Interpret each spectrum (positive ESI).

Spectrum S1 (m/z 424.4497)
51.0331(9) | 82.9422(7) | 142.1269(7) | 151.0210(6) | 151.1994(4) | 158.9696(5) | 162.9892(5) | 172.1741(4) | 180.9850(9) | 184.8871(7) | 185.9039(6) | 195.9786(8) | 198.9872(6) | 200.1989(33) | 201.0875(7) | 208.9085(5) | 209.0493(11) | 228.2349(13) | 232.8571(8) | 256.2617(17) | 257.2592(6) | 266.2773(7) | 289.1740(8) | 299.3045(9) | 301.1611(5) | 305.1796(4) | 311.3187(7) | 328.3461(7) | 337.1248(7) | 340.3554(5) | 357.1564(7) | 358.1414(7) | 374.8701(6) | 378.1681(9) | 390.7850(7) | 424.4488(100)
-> Best ion formula, uncertain: C28H58NO+. This scan alone may not settle the call. RT 742 s.

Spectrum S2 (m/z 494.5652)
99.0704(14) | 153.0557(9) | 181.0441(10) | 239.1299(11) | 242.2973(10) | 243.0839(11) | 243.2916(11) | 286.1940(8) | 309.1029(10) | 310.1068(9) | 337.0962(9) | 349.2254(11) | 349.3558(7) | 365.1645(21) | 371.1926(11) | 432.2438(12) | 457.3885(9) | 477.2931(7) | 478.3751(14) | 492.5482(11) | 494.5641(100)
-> Best ion formula, uncertain: C34H72N+. This scan alone may not settle the call. RT 625 s.

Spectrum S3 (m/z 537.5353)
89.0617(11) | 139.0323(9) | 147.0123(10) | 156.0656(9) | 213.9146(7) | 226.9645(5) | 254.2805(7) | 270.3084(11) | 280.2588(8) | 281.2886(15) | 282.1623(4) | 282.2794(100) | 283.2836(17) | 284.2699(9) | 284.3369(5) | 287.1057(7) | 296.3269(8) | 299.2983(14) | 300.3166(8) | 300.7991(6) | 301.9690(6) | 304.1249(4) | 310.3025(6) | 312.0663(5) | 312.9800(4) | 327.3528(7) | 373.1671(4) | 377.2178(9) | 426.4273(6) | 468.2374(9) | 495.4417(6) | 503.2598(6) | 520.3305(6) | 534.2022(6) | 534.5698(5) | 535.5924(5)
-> Best ion formula, uncertain: C34H69N2O2+. Estimated probability 0.58. RT 629 s.
Peaks: 282.2794 = C18H36NO+
Chance of each structure for C34H68N2O2 [M+H]+: 38% N-[2-(hexadecanoylamino)ethyl]hexadecanamide, CCCCCCCCCCCCCCCC(=O)NCCNC(=O)CCCCCCCCCCCCCCC | 62% not listed

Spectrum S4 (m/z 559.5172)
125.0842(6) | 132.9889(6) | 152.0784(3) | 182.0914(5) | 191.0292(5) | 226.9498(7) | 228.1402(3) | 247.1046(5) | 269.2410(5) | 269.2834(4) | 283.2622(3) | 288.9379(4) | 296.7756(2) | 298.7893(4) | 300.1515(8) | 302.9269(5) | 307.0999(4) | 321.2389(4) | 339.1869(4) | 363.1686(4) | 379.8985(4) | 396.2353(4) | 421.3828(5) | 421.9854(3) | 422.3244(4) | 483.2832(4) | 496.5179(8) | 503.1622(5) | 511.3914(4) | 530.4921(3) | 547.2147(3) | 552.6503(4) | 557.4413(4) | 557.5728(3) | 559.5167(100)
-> Best ion formula, uncertain: C34H68N2NaO2+. This ion alone may not settle the call. RT 630 s.

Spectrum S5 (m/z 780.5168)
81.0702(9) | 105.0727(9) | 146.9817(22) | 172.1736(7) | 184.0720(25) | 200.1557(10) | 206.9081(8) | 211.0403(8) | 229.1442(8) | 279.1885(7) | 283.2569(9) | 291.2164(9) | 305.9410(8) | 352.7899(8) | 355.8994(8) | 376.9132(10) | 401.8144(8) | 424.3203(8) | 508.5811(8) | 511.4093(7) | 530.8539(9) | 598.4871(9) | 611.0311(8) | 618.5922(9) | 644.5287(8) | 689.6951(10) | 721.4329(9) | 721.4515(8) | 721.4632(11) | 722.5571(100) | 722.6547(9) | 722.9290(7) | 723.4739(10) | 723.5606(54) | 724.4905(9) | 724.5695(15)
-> Best ion formula, uncertain: C43H75NO9P+. Some main peaks are unassigned, so the spectrum may be mixed. RT 655 s.

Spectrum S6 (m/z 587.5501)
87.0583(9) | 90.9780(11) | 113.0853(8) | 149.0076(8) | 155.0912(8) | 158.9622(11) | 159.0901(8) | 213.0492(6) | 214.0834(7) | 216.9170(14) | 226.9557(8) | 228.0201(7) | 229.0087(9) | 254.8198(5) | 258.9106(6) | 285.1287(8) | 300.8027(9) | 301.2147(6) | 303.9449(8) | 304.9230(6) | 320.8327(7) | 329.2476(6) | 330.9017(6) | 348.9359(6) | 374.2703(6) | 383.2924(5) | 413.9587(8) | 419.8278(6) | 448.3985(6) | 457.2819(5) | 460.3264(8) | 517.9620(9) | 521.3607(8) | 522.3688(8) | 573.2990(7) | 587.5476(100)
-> Best ion formula, uncertain: C36H72N2NaO2+. This ion alone may not settle the call. RT 656 s.

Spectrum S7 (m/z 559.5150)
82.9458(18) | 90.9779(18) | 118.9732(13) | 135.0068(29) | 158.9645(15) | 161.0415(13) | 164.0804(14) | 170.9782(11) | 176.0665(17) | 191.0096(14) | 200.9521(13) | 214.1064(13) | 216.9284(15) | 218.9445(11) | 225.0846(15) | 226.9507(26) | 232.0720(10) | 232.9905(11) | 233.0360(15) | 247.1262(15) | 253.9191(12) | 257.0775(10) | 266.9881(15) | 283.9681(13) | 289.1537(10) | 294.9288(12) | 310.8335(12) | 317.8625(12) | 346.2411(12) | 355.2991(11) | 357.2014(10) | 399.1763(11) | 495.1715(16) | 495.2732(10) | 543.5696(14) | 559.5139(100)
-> Best ion formula, uncertain: C34H68N2NaO2+. This ion alone may not settle the call. Some main peaks are unassigned, so the spectrum may be mixed. RT 661 s.

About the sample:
Source: Homo sapiens
Instrument: maXis
Sample: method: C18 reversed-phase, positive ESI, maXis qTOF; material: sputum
Title: Cross Sectional CF Sputum Samples
Tags: cystic fibrosis, sputum
